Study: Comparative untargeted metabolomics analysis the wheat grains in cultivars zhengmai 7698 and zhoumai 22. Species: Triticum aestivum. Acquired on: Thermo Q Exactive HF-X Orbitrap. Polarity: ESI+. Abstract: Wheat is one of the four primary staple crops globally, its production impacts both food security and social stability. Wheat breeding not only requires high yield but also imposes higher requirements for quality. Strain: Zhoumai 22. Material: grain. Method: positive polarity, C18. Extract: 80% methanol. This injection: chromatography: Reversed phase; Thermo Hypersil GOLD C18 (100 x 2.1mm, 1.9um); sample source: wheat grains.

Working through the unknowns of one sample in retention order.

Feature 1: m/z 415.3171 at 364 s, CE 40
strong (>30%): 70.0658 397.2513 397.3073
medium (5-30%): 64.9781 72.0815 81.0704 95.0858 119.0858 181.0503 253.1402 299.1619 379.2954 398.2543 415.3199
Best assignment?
Neutral losses: H2O to 397.3073. Small ions: 119.0858 C9H11+, 95.0858 C7H11+, 81.0704 C6H9+, 72.0815 C4H10N+, 70.0658 C4H8N+. Possible markers: 70.0658 (proline immonium). The spectrum may be mixed.

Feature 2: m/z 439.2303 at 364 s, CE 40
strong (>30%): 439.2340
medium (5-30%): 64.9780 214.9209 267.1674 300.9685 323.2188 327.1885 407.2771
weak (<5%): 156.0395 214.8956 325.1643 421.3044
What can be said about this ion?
Ion formula probably C21H36NaO8+. This scan alone may not settle the call. The spectrum may be mixed.

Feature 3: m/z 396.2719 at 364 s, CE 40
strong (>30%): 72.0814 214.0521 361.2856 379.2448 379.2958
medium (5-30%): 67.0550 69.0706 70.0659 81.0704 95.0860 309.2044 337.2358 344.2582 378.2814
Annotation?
Ion formula probably C20H39NNaO5+. This ion alone may not settle the call. The spectrum may be mixed.

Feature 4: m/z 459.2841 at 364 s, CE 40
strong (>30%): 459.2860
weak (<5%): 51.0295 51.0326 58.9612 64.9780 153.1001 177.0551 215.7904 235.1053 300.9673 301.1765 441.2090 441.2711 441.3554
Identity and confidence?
No annotation.

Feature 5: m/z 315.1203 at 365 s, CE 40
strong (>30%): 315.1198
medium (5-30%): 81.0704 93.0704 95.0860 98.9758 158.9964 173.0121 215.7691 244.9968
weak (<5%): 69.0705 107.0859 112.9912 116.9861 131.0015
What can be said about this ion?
Ion formula probably C16H20NaO5+. This ion alone may not settle the call. The spectrum may be mixed.

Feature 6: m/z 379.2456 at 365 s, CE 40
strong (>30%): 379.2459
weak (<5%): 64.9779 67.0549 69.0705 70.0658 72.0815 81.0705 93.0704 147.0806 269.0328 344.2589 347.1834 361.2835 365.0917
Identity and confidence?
Small ions: 93.0704 C7H9+, 81.0705 C6H9+, 72.0815 C4H10N+, 70.0658 C4H8N+, 69.0705 C5H9+, 67.0549 C5H7+. Possible markers: 70.0658 (proline immonium).

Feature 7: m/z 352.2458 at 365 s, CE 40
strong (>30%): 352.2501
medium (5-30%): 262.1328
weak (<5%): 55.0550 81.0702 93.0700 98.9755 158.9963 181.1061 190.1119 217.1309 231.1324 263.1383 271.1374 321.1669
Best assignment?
Small ions: 93.0700 C7H9+, 81.0702 C6H9+, 55.0550 C4H7+.

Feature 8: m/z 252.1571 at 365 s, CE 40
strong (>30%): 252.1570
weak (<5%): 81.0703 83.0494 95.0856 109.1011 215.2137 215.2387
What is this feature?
Ion formula probably C12H23NNaO3+. This ion alone may not settle the call.

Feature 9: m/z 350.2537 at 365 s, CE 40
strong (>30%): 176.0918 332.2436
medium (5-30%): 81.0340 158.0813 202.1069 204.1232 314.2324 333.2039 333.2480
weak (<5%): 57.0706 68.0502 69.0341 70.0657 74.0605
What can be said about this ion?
Ion C17H36NO6+, likely [M+H]+ of C17H35NO6; structure open. The spectrum may be mixed.
Possible structures for C17H35NO6 [M+H]+ (probability): CCCCCCCCOCCCN1C(O)C(O)C(O)C(O)C1CO (in silico) (10%); not listed (90%)
Peak assignments: 332.2436 = C17H34NO5+; 204.1232 = C9H18NO4+; 176.0918 = C7H14NO4+; 158.0813 = C7H12NO3+; 81.0340 = C5H5O+; 70.0657 = C4H8N+; 68.0502 = C4H6N+

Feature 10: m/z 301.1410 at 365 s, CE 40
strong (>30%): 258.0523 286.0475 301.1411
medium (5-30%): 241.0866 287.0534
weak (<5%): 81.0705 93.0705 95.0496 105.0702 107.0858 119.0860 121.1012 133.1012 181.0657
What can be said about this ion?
Ion formula probably C16H22NaO4+. The spectrum may be mixed.

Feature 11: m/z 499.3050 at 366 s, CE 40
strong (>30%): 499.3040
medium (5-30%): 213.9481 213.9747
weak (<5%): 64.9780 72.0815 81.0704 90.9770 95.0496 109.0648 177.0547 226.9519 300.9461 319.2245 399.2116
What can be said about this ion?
Small ions: 109.0648 C7H9O+, 95.0496 C6H7O+, 81.0704 C6H9+, 72.0815 C4H10N+.

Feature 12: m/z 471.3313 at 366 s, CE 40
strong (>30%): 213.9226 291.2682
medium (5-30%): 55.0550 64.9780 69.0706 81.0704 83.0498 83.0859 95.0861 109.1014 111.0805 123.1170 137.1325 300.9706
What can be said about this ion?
Neutral losses: C6H12O6 to 291.2682. Small ions: 137.1325 C10H17+, 123.1170 C9H15+, 111.0805 C7H11O+, 109.1014 C8H13+, 95.0861 C7H11+, 83.0859 C6H11+, 83.0498 C5H7O+, 81.0704 C6H9+, 69.0706 C5H9+.

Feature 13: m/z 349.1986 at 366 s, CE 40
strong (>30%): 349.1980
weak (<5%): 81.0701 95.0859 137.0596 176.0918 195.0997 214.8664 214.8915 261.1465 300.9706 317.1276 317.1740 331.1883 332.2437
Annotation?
Ion formula probably C18H30NaO5+. This scan alone may not settle the call.

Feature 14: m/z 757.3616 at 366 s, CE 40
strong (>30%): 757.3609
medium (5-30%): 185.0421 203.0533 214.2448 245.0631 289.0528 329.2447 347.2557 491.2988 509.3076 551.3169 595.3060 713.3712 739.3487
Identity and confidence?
Ion C35H58NaO16+, likely [M+Na]+ of C35H58O16; structure open.
Possible structures for C35H58O16 [M+Na]+ (probability): C=CC(C)(CCC=C(C)CCC=C(C)CCC(OC1OC(CO)C(O)C(O)C1O)C(C)(C)O)OC1OC(COC(=O)CC(=O)O)C(O)C(O)C1O (in silico) (16%); not listed (84%)
Peak assignments: 757.3609 = C35H58NaO16+ precursor; 491.2988 = C26H44NaO7+; 347.2557 = C20H36NaO3+; 289.0528 = C9H14NaO9+; 245.0631 = C8H14NaO7+; 203.0533 = C6H12NaO6+; 185.0421 = C6H10NaO5+

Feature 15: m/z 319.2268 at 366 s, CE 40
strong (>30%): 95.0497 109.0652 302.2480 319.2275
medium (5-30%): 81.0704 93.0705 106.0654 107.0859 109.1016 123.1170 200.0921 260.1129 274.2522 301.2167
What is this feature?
The ion is C20H31O3+. The spectrum may be mixed.
Peak assignments: 319.2275 = C20H31O3+ precursor; 301.2167 = C20H29O2+; 123.1170 = C9H15+; 109.1016 = C8H13+; 109.0652 = C7H9O+; 107.0859 = C8H11+; 95.0497 = C6H7O+; 93.0705 = C7H9+; 81.0704 = C6H9+

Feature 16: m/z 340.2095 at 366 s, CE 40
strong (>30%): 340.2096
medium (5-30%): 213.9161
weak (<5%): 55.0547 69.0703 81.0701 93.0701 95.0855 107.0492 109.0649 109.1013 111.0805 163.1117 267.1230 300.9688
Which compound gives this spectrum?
Small ions: 111.0805 C7H11O+, 109.1013 C8H13+, 109.0649 C7H9O+, 107.0492 C7H7O+, 95.0855 C7H11+, 93.0701 C7H9+, 81.0701 C6H9+, 69.0703 C5H9+, 55.0547 C4H7+.

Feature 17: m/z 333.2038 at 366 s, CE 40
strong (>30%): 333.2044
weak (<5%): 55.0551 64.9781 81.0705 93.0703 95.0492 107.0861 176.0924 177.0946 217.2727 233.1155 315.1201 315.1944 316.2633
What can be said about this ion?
Ion formula probably C18H30NaO4+. This scan alone may not settle the call.
Peak assignments: 333.2044 = C18H30NaO4+ precursor; 315.1944 = C18H28NaO3+; 233.1155 = C12H18NaO3+; 107.0861 = C8H11+; 95.0492 = C6H7O+; 93.0703 = C7H9+; 81.0705 = C6H9+; 55.0551 = C4H7+

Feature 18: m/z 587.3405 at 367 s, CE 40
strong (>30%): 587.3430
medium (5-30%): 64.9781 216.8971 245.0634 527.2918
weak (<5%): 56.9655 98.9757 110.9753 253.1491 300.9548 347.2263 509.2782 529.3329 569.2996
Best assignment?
No annotation.

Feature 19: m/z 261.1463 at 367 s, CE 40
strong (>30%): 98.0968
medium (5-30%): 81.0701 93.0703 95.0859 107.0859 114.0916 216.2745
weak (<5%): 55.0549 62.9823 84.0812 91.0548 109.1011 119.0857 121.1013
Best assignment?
Small ions: 114.0916 C6H12NO+, 107.0859 C8H11+, 98.0968 C6H12N+, 95.0859 C7H11+, 93.0703 C7H9+, 81.0701 C6H9+. The spectrum may be mixed.

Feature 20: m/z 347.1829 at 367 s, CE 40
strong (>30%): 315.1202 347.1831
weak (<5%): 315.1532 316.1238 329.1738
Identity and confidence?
Ion formula probably C18H28NaO5+. This ion alone may not settle the call. The spectrum may be mixed.

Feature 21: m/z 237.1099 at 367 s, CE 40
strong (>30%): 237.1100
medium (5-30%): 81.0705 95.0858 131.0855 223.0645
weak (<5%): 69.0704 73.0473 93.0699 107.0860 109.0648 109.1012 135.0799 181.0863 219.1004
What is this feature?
Ion C11H18NaO4+, likely [M+Na]+ of C11H18O4; structure open.
Peak assignments: 237.1100 = C11H18NaO4+ precursor; 219.1004 = C11H16NaO3+; 181.0863 = C10H13O3+; 135.0799 = C9H11O+; 131.0855 = C10H11+; 109.1012 = C8H13+; 109.0648 = C7H9O+; 107.0860 = C8H11+; 95.0858 = C7H11+; 93.0699 = C7H9+; 81.0705 = C6H9+; 69.0704 = C5H9+

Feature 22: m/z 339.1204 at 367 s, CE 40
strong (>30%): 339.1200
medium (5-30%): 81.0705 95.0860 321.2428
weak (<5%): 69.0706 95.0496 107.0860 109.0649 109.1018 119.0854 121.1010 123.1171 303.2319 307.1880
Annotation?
Ion C18H20NaO5+, likely [M+Na]+ of C18H20O5; structure open. The spectrum may be mixed.
Peak assignments: 339.1200 = C18H20NaO5+ precursor; 123.1171 = C9H15+; 121.1010 = C9H13+; 119.0854 = C9H11+; 109.1018 = C8H13+; 109.0649 = C7H9O+; 107.0860 = C8H11+; 95.0860 = C7H11+; 95.0496 = C6H7O+; 81.0705 = C6H9+; 69.0706 = C5H9+

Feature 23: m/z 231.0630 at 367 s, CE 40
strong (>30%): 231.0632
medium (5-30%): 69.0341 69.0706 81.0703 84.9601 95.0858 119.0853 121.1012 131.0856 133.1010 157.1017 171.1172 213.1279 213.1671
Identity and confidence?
The ion is C11H12NaO4+. This ion alone may not settle the call.

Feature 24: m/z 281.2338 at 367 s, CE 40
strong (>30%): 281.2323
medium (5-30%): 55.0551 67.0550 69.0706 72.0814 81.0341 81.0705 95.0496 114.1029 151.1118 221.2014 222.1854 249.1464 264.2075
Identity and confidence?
Tentative formulas, best first: C15H29N4O+ 0.95. Top candidate: [M+H]+ of C15H28N4O. Assuming C15H29N4O+: main product ions: 264.2075 C15H26N3O+, 222.1854 C14H24NO+, 221.2014 C14H25N2+, 151.1118 C10H15O+, 114.1029 C5H12N3+, 95.0496 C6H7O+, 81.0705 C6H9+, 81.0341 C5H5O+, 72.0814 C4H10N+, 69.0706 C5H9+, 67.0550 C5H7+, 55.0551 C4H7+. Neutral losses: NH3 to 264.2075. The spectrum may be mixed.

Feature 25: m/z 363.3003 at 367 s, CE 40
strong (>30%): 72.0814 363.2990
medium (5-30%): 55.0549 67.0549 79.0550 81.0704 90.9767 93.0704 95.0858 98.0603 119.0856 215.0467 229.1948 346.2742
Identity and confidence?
Ion formula probably C22H39N2O2+. The spectrum may be mixed.
Peak assignments: 363.2990 = C22H39N2O2+ precursor; 346.2742 = C22H36NO2+; 229.1948 = C17H25+; 119.0856 = C9H11+; 98.0603 = C5H8NO+; 95.0858 = C7H11+; 93.0704 = C7H9+; 81.0704 = C6H9+; 79.0550 = C6H7+; 72.0814 = C4H10N+; 67.0549 = C5H7+; 55.0549 = C4H7+

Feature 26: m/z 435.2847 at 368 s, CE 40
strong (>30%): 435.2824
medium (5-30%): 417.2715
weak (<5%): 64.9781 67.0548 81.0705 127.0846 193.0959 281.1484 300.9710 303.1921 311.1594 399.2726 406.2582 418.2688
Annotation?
Small ions: 81.0705 C6H9+, 67.0548 C5H7+.

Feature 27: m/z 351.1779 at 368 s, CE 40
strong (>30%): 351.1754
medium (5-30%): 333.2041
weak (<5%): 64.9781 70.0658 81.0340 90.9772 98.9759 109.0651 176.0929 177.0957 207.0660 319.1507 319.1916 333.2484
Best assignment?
Small ions: 109.0651 C7H9O+, 81.0340 C5H5O+, 70.0658 C4H8N+. Possible markers: 70.0658 (proline immonium). The spectrum may be mixed.

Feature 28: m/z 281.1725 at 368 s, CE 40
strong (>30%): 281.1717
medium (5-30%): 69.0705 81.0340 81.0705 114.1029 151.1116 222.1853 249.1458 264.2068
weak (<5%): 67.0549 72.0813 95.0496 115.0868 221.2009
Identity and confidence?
Ion C14H26NaO4+, likely [M+Na]+ of C14H26O4; structure open. This scan alone may not settle the call.
Possible structures for C14H26O4 [M+Na]+ (probability): Tetradecanedioic acid, O=C(O)CCCCCCCCCCCCC(=O)O (8%); not listed (92%)
Peak assignments: 281.1717 = C14H26NaO4+ precursor; 151.1116 = C10H15O+; 95.0496 = C6H7O+; 81.0705 = C6H9+; 81.0340 = C5H5O+; 69.0705 = C5H9+; 67.0549 = C5H7+

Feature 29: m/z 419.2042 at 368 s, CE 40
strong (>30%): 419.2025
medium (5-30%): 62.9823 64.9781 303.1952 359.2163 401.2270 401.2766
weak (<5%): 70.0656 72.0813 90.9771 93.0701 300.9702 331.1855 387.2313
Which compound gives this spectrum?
Small ions: 93.0701 C7H9+, 72.0813 C4H10N+, 70.0656 C4H8N+. Possible markers: 70.0656 (proline immonium). The spectrum may be mixed.
